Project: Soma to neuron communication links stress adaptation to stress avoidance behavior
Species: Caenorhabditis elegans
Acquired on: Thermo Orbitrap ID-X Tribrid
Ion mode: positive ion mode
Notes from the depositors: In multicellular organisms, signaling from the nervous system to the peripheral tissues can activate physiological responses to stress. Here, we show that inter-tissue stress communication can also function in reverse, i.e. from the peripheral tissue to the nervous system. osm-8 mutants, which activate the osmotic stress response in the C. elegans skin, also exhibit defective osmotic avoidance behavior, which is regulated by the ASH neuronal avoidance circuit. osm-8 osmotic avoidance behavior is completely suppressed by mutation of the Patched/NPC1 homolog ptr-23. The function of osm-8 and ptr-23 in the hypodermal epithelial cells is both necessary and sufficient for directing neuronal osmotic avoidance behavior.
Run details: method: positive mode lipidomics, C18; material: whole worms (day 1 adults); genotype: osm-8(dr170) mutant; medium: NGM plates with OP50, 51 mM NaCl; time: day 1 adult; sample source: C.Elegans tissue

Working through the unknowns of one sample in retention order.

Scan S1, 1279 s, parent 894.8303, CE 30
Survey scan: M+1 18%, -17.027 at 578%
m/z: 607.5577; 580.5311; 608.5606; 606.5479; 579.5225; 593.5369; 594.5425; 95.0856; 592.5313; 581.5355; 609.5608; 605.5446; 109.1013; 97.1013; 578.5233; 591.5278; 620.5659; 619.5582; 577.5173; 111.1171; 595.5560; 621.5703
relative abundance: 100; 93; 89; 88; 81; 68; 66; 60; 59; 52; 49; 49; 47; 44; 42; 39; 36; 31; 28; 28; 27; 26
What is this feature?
Tentative composition C56H110NO6+. The selected precursor is its M+2 isotope peak.

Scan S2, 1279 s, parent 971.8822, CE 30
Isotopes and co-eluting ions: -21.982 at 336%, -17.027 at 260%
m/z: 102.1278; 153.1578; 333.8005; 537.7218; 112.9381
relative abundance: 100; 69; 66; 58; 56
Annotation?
Tentative composition C62H116NO6+. The selected precursor is its M+1 isotope peak.

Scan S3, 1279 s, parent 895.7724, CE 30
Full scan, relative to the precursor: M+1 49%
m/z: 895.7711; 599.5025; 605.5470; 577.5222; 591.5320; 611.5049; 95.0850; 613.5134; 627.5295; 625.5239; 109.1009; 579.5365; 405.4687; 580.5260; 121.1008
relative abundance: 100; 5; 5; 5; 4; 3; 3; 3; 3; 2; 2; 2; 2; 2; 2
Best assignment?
Tentative composition C56H104NaO6+.
Peak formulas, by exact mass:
  95.0850 = C7H11+
  109.1009 = C8H13+
  121.1008 = C9H13+
  599.5025 = C39H67O4+
  605.5470 = C37H74NaO4+
  627.5295 = C39H72NaO4+
  895.7711 = C56H104NaO6+ (precursor)
